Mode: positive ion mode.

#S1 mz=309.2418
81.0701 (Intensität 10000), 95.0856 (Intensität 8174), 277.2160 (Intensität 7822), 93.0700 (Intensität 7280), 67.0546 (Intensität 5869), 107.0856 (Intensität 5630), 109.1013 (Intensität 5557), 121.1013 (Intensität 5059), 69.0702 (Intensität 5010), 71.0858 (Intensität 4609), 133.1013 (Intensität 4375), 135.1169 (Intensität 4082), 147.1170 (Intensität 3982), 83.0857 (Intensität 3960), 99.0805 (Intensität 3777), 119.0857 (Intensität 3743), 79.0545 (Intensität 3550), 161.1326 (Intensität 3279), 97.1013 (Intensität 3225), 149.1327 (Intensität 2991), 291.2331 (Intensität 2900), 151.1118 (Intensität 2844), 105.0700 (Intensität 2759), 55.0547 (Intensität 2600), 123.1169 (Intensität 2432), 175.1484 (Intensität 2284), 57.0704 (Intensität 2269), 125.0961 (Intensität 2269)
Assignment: Probably FA 18:3;O methyl ester, C19H32O3, as [M+H]+. It comes off at 272 s.
Fragment ions: 55.0547 C4H7+; 57.0704 C4H9+; 67.0546 C5H7+; 69.0702 C5H9+; 71.0858 C5H11+; 79.0545 C6H7+; 81.0701 C6H9+; 83.0857 C6H11+; 93.0700 C7H9+; 95.0856 C7H11+; 97.1013 C7H13+; 99.0805 C6H11O+; 105.0700 C8H9+; 107.0856 C8H11+; 109.1013 C8H13+; 119.0857 C9H11+; 123.1169 C9H15+; 125.0961 C8H13O+; 149.1327 C11H17+; 151.1118 C10H15O+; 161.1326 C12H17+; 175.1484 C13H19+; 277.2160 C18H29O2+; 291.2331 C19H31O2+

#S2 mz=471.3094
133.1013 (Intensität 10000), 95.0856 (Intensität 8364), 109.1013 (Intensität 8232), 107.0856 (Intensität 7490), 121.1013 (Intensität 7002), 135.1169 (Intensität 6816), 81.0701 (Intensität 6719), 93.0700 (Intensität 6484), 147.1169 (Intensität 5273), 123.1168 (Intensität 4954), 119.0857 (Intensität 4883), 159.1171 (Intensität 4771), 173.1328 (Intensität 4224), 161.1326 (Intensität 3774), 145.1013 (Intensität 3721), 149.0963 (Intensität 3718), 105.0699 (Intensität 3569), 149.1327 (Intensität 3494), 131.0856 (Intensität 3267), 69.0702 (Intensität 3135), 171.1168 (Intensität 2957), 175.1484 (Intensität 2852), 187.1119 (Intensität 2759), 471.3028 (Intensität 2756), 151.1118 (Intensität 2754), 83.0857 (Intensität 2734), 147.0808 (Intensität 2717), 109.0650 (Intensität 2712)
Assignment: A weak lead: LPG O-16:0, C22H47O8P, [M+H]+. This scan alone may not settle the call. It comes off at 270 s.
Fragment ions: 69.0702 C5H9+; 81.0701 C6H9+; 83.0857 C6H11+; 93.0700 C7H9+; 95.0856 C7H11+; 105.0699 C8H9+; 107.0856 C8H11+; 109.0650 C7H9O+; 109.1013 C8H13+; 119.0857 C9H11+; 123.1168 C9H15+; 131.0856 C10H11+; 147.0808 C10H11O+; 149.0963 C10H13O+; 149.1327 C11H17+; 151.1118 C10H15O+; 161.1326 C12H17+; 171.1168 C13H15+; 173.1328 C13H17+; 175.1484 C13H19+; 187.1119 C13H15O+; 471.3028 C22H48O8P+ precursor

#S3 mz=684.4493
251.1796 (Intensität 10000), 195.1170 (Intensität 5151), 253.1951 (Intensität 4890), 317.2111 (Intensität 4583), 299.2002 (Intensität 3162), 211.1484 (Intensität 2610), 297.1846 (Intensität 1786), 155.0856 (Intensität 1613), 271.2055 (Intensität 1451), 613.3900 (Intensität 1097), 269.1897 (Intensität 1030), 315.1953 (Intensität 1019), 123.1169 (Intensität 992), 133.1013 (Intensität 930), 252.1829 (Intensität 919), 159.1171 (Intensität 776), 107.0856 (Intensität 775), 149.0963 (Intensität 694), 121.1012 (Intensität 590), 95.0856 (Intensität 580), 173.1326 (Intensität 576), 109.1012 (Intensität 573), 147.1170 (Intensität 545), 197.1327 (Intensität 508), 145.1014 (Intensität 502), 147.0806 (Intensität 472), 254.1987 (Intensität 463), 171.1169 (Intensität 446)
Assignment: Best ion formula, uncertain: C40H62NO8+. It comes off at 272 s.
Fragment ions: 95.0856 C7H11+; 107.0856 C8H11+; 109.1012 C8H13+; 123.1169 C9H15+; 147.0806 C10H11O+; 149.0963 C10H13O+; 155.0856 C12H11+; 171.1169 C13H15+; 173.1326 C13H17+; 195.1170 C15H15+; 197.1327 C15H17+; 211.1484 C16H19+; 251.1796 C19H23+; 253.1951 C19H25+; 269.1897 C19H25O+; 271.2055 C19H27O+; 297.1846 C20H25O2+; 299.2002 C20H27O2+; 315.1953 C20H27O3+; 317.2111 C20H29O3+; 613.3900 C40H53O5+

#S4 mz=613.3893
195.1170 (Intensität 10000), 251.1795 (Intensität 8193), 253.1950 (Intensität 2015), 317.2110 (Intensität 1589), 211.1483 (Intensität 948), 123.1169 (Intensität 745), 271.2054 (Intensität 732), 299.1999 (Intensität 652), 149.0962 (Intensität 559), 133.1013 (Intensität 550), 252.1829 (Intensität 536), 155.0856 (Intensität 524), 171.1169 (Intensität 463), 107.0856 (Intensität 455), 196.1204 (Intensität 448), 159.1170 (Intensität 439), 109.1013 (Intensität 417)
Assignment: Low-mass fragments fit 155.0856 C12H11+, 149.0962 C10H13O+, 123.1169 C9H15+. Tentative formulas, best first: C40H53O5+ 0.46. It comes off at 272 s.

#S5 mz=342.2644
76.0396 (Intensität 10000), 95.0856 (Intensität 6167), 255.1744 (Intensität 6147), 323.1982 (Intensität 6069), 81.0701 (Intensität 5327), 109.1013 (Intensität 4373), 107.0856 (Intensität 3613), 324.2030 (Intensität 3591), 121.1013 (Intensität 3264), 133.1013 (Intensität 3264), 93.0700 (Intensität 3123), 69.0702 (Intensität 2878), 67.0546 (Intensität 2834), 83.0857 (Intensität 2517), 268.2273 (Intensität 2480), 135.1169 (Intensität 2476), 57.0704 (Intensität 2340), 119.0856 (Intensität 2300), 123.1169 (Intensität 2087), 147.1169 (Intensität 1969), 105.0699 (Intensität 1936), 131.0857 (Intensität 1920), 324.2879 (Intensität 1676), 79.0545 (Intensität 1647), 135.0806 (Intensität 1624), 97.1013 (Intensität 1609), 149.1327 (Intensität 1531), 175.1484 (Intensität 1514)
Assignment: The ion is C19H36NO4+. This scan alone may not settle the call. It comes off at 263 s.
Fragment ions: 57.0704 C4H9+; 67.0546 C5H7+; 69.0702 C5H9+; 79.0545 C6H7+; 81.0701 C6H9+; 83.0857 C6H11+; 93.0700 C7H9+; 95.0856 C7H11+; 97.1013 C7H13+; 105.0699 C8H9+; 107.0856 C8H11+; 109.1013 C8H13+; 119.0856 C9H11+; 123.1169 C9H15+; 131.0857 C10H11+; 135.0806 C9H11O+; 149.1327 C11H17+; 175.1484 C13H19+; 268.2273 C16H30NO2+

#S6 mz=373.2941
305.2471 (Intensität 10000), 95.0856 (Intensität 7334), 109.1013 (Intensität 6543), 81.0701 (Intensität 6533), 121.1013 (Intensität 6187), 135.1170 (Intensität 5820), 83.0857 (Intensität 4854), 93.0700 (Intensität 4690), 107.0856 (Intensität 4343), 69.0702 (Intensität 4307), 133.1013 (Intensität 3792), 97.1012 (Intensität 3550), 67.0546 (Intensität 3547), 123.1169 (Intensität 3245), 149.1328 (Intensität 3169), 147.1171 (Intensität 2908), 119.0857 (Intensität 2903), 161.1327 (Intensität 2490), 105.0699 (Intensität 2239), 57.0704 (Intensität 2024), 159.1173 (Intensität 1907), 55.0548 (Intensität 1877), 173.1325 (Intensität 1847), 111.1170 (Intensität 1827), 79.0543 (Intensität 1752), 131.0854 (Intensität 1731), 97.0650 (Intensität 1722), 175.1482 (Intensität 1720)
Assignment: A weak lead: MG 18:1;O, C21H40O5, [M+H]+. It comes off at 285 s.
Fragment ions: 55.0548 C4H7+; 57.0704 C4H9+; 67.0546 C5H7+; 69.0702 C5H9+; 79.0543 C6H7+; 81.0701 C6H9+; 83.0857 C6H11+; 93.0700 C7H9+; 95.0856 C7H11+; 97.0650 C6H9O+; 97.1012 C7H13+; 105.0699 C8H9+; 107.0856 C8H11+; 109.1013 C8H13+; 111.1170 C8H15+; 119.0857 C9H11+; 123.1169 C9H15+; 131.0854 C10H11+; 149.1328 C11H17+; 161.1327 C12H17+; 173.1325 C13H17+; 175.1482 C13H19+; 305.2471 C20H33O2+

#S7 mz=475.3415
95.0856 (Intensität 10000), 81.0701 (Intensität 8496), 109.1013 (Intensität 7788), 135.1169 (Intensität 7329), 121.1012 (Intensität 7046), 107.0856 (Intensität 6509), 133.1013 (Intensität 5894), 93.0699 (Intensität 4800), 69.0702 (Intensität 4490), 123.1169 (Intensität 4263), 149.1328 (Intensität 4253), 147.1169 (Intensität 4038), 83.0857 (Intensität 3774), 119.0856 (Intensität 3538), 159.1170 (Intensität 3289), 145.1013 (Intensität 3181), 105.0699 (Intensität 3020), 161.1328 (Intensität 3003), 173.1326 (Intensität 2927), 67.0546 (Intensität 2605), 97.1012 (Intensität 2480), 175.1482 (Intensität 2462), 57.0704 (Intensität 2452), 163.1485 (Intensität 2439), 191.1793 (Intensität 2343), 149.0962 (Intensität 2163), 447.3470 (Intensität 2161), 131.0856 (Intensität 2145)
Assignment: Best ion formula, uncertain: C29H47O5+. It comes off at 282 s.
Fragment ions: 57.0704 C4H9+; 67.0546 C5H7+; 69.0702 C5H9+; 81.0701 C6H9+; 83.0857 C6H11+; 93.0699 C7H9+; 95.0856 C7H11+; 97.1012 C7H13+; 105.0699 C8H9+; 107.0856 C8H11+; 109.1013 C8H13+; 119.0856 C9H11+; 123.1169 C9H15+; 131.0856 C10H11+; 149.0962 C10H13O+; 149.1328 C11H17+; 161.1328 C12H17+; 163.1485 C12H19+; 173.1326 C13H17+; 175.1482 C13H19+; 191.1793 C14H23+; 447.3470 C28H47O4+

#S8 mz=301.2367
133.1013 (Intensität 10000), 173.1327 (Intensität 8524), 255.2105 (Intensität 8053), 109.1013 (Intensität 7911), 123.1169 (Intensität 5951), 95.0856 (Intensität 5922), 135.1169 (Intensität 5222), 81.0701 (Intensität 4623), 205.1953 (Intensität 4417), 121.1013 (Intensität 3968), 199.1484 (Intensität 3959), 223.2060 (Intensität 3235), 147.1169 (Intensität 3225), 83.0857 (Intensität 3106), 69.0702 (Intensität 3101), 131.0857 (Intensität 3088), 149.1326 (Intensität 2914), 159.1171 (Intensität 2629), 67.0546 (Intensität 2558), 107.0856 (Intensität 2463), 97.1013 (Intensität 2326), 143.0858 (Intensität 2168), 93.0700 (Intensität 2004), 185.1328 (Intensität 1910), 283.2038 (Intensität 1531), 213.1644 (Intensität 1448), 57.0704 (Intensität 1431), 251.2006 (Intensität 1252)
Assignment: C17H33O4+; most likely C17H32O4 as [M+H]+. No structure assigned. It comes off at 285 s.
Fragment ions: 57.0704 C4H9+; 67.0546 C5H7+; 69.0702 C5H9+; 81.0701 C6H9+; 83.0857 C6H11+; 93.0700 C7H9+; 95.0856 C7H11+; 97.1013 C7H13+; 107.0856 C8H11+; 109.1013 C8H13+; 123.1169 C9H15+; 131.0857 C10H11+; 143.0858 C11H11+; 149.1326 C11H17+; 185.1328 C14H17+; 199.1484 C15H19+; 205.1953 C15H25+; 213.1644 C16H21+; 223.2060 C15H27O+; 251.2006 C16H27O2+

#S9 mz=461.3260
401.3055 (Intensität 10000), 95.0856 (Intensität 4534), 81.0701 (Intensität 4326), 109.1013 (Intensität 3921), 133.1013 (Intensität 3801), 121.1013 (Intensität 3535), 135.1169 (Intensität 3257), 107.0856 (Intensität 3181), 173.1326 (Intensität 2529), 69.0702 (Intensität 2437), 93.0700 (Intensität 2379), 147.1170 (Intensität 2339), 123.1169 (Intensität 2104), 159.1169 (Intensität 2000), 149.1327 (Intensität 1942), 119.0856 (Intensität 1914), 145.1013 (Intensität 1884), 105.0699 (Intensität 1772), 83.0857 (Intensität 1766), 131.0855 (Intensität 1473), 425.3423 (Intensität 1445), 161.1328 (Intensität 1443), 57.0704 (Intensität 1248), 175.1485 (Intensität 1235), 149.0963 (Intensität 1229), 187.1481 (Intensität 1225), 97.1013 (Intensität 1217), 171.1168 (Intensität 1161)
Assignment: The ion is C28H45O5+. This scan alone may not settle the call. It comes off at 279 s.
Fragment ions: 57.0704 C4H9+; 69.0702 C5H9+; 81.0701 C6H9+; 83.0857 C6H11+; 93.0700 C7H9+; 95.0856 C7H11+; 97.1013 C7H13+; 105.0699 C8H9+; 107.0856 C8H11+; 109.1013 C8H13+; 119.0856 C9H11+; 123.1169 C9H15+; 131.0855 C10H11+; 149.0963 C10H13O+; 149.1327 C11H17+; 161.1328 C12H17+; 171.1168 C13H15+; 173.1326 C13H17+; 175.1485 C13H19+; 187.1481 C14H19+; 401.3055 C26H41O3+

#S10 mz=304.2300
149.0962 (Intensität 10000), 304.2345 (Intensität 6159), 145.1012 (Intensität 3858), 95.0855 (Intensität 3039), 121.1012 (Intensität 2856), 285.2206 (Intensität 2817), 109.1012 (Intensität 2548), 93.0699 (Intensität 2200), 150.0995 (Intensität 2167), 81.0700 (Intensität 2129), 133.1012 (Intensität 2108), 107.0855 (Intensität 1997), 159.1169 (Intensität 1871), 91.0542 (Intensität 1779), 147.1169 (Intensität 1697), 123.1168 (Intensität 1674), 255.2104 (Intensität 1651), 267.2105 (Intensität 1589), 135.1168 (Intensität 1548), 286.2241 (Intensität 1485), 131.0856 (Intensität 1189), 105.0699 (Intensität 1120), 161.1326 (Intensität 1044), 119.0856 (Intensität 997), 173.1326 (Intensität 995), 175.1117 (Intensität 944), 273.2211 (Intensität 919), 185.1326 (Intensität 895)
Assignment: Low-mass fragments fit 95.0855 C7H11+, 93.0699 C7H9+, 91.0542 C7H7+, 81.0700 C6H9+. Tentative formulas, best first: C16H34NO2S+ 0.14. It comes off at 263 s.

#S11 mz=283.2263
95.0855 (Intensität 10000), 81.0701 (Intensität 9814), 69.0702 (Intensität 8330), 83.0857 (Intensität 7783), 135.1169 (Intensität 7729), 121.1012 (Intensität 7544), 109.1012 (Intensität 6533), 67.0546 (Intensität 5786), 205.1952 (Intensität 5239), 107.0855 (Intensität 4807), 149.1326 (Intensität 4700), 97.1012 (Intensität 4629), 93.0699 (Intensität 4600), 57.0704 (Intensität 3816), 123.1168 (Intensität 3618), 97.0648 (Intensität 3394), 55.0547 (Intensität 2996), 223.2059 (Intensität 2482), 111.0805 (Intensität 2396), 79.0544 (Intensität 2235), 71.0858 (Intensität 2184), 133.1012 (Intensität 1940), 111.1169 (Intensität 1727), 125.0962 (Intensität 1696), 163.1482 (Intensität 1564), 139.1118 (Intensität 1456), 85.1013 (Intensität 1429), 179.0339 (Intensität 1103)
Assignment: A weak lead: MG 14:1, C17H32O4, [M+H-H2O]+. It comes off at 284 s.
Fragment ions: 55.0547 C4H7+; 57.0704 C4H9+; 67.0546 C5H7+; 69.0702 C5H9+; 71.0858 C5H11+; 79.0544 C6H7+; 81.0701 C6H9+; 83.0857 C6H11+; 85.1013 C6H13+; 93.0699 C7H9+; 95.0855 C7H11+; 97.0648 C6H9O+; 97.1012 C7H13+; 107.0855 C8H11+; 109.1012 C8H13+; 111.0805 C7H11O+; 111.1169 C8H15+; 123.1168 C9H15+; 125.0962 C8H13O+; 139.1118 C9H15O+; 149.1326 C11H17+; 163.1482 C12H19+; 205.1952 C15H25+; 223.2059 C15H27O+

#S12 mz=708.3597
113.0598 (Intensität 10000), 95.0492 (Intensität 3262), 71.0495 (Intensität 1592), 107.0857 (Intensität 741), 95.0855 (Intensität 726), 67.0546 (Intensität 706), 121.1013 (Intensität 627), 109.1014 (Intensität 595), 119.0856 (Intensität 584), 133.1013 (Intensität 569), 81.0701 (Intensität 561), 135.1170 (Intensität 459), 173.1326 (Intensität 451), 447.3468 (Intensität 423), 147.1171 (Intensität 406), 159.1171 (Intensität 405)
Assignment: Low-mass fragments fit 119.0856 C9H11+, 109.1014 C8H13+, 107.0857 C8H11+, 95.0855 C7H11+, 81.0701 C6H9+, 71.0495 C4H7O+, 67.0546 C5H7+. Tentative formulas, best first: C36H54NO13+ 0.32. It comes off at 275 s.

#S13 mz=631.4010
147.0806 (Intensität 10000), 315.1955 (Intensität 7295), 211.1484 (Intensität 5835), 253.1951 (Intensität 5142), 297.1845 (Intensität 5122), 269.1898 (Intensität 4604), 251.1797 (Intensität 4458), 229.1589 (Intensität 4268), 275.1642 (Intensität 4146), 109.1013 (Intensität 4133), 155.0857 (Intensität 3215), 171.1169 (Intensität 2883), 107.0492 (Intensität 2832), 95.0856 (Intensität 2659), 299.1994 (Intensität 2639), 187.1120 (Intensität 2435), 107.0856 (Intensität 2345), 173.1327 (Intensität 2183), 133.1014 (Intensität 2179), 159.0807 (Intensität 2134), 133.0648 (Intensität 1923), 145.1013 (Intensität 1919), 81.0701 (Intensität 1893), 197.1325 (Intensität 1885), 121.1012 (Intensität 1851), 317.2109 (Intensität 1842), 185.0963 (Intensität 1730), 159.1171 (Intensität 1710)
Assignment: Low-mass fragments fit 173.1327 C13H17+, 171.1169 C13H15+, 155.0857 C12H11+, 109.1013 C8H13+, 107.0856 C8H11+, 95.0856 C7H11+, 81.0701 C6H9+. Tentative formulas, best first: C40H55O6+ 0.12; C33H59O11+ 0.08. It comes off at 281 s.

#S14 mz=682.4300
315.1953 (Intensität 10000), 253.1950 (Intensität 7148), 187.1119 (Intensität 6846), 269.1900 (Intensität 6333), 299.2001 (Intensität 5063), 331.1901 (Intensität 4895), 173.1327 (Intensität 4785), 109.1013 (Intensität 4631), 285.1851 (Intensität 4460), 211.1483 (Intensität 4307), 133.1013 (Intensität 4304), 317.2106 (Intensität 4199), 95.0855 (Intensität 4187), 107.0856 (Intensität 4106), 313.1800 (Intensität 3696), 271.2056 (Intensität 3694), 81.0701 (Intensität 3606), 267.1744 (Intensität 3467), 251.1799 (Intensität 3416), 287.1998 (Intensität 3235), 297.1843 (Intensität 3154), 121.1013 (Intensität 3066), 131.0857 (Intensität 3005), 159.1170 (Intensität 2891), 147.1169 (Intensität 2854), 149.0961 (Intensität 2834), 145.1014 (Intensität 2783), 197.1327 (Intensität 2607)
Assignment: C40H60NO8+; most likely C40H56O8 as [M+NH4]+. No structure assigned. It comes off at 286 s.
Fragment ions: 81.0701 C6H9+; 95.0855 C7H11+; 107.0856 C8H11+; 109.1013 C8H13+; 131.0857 C10H11+; 149.0961 C10H13O+; 173.1327 C13H17+; 187.1119 C13H15O+; 197.1327 C15H17+; 211.1483 C16H19+; 251.1799 C19H23+; 253.1950 C19H25+; 267.1744 C19H23O+; 269.1900 C19H25O+; 271.2056 C19H27O+; 285.1851 C19H25O2+; 287.1998 C19H27O2+; 297.1843 C20H25O2+; 299.2001 C20H27O2+; 313.1800 C20H25O3+; 315.1953 C20H27O3+; 317.2106 C20H29O3+; 331.1901 C20H27O4+

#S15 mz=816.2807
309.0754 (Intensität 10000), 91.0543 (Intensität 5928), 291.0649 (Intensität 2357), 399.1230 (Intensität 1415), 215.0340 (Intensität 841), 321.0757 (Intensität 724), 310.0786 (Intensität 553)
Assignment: Best ion formula, uncertain: C50H42NO10+. It comes off at 281 s.
Fragment ions: 91.0543 C7H7+; 215.0340 C12H7O4+; 291.0649 C18H11O4+; 309.0754 C18H13O5+; 321.0757 C19H13O5+; 399.1230 C25H19O5+
Structure candidates for C50H38O10 [M+NH4]+, most likely first: O=C(Cc1ccccc1)Oc1c(OC(=O)Cc2ccccc2)c(-c2ccc(O)cc2)c(OC(=O)Cc2ccccc2)c(OC(=O)Cc2ccccc2)c1-c1ccc(O)cc1, p=45%; something else, p=55%

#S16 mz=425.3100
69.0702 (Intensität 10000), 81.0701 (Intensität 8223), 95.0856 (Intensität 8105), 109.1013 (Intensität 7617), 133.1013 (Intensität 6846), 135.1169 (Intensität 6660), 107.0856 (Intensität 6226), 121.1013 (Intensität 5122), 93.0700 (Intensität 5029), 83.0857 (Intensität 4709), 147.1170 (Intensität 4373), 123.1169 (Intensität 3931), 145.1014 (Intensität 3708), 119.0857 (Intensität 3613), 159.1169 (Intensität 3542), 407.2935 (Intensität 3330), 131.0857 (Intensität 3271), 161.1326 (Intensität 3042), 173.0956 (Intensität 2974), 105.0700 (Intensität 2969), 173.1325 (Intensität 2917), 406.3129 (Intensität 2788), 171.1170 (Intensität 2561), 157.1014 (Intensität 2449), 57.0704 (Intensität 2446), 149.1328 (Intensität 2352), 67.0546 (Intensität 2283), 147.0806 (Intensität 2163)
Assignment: Best ion formula, uncertain: C24H42NO5+. The selected precursor is its M+1 isotope peak. It comes off at 276 s.

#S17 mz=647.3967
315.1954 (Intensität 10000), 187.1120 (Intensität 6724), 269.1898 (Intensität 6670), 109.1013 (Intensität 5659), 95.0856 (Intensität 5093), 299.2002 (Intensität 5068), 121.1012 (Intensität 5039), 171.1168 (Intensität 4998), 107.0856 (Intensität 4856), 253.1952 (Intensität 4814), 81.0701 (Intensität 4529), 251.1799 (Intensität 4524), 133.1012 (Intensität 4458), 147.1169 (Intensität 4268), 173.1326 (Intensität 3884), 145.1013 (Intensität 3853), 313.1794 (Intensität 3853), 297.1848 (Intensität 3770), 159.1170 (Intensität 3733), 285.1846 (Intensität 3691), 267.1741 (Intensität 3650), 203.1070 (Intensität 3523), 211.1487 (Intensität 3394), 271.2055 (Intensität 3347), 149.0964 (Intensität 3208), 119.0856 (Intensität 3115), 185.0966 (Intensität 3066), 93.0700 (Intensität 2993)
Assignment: Low-mass fragments fit 173.1326 C13H17+, 171.1168 C13H15+, 149.0964 C10H13O+, 119.0856 C9H11+, 109.1013 C8H13+, 107.0856 C8H11+, 95.0856 C7H11+, 93.0700 C7H9+, 81.0701 C6H9+. Tentative formulas, best first: C33H59O12+ 0.15. It comes off at 264 s.

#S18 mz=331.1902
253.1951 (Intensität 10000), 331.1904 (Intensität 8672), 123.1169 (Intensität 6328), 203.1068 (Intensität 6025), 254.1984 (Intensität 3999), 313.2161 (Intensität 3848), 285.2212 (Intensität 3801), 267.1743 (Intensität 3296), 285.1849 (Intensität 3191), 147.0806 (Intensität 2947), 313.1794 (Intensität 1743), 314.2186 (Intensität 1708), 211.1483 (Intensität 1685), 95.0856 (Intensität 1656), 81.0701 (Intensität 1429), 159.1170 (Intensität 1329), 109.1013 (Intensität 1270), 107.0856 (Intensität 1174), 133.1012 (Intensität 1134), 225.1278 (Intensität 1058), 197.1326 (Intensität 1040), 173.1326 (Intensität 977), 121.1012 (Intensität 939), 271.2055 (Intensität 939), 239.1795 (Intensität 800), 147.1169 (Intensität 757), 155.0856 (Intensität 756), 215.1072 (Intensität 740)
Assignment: C20H27O4+; most likely C20H26O4 as [M+H]+. No structure assigned. It comes off at 276 s.
Fragment ions: 81.0701 C6H9+; 95.0856 C7H11+; 107.0856 C8H11+; 109.1013 C8H13+; 123.1169 C9H15+; 147.0806 C10H11O+; 155.0856 C12H11+; 173.1326 C13H17+; 197.1326 C15H17+; 203.1068 C13H15O2+; 211.1483 C16H19+; 215.1072 C14H15O2+; 225.1278 C16H17O+; 239.1795 C18H23+; 253.1951 C19H25+; 267.1743 C19H23O+; 285.1849 C19H25O2+; 313.1794 C20H25O3+; 331.1904 C20H27O4+ precursor
Structure candidates for C20H26O4 [M+H]+, most likely first: 15-Hydroxy-7-oxodehydroabietic acid, CC(C)(O)c1ccc2c(c1)C(=O)CC1C(C)(C(=O)O)CCCC21C, p=9%; C=C1C(=O)C23CCC4C(C)(C(=O)O)CCCC4(C)C2=CCC1(O)C3, p=3%; something else, p=88%

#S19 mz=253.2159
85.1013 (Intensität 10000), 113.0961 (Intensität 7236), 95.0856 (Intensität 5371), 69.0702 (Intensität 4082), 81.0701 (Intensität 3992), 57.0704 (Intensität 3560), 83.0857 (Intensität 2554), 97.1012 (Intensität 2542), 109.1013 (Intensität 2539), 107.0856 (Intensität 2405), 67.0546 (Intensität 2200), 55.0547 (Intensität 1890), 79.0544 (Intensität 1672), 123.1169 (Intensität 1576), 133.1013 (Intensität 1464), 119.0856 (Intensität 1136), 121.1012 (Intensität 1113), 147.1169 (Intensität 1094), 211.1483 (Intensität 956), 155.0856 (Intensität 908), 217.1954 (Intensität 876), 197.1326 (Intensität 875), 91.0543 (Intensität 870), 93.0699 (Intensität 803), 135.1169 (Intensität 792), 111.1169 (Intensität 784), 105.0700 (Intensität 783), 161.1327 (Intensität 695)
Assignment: [M+H-H2O]+ of C16H30O3; best candidate, uncertain: 10-keto palmitic acid, CCCCCCC(=O)CCCCCCCCC(=O)O. It comes off at 266 s.
Fragment ions: 55.0547 C4H7+; 57.0704 C4H9+; 67.0546 C5H7+; 69.0702 C5H9+; 79.0544 C6H7+; 81.0701 C6H9+; 83.0857 C6H11+; 85.1013 C6H13+; 91.0543 C7H7+; 93.0699 C7H9+; 95.0856 C7H11+; 97.1012 C7H13+; 105.0700 C8H9+; 107.0856 C8H11+; 109.1013 C8H13+; 111.1169 C8H15+; 113.0961 C7H13O+; 119.0856 C9H11+; 123.1169 C9H15+; 217.1954 C16H25+
Structure candidates for C16H30O3 [M+H-H2O]+, most likely first: 10-keto palmitic acid, CCCCCCC(=O)CCCCCCCCC(=O)O, p=58%; something else, p=42%

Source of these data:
Source given for the study: environmental samples
Acquired on: Q Exactive
Preparation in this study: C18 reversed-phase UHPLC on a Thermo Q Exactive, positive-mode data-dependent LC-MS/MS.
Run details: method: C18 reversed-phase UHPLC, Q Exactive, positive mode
Study: EMP 500 Metabolomics
Tags: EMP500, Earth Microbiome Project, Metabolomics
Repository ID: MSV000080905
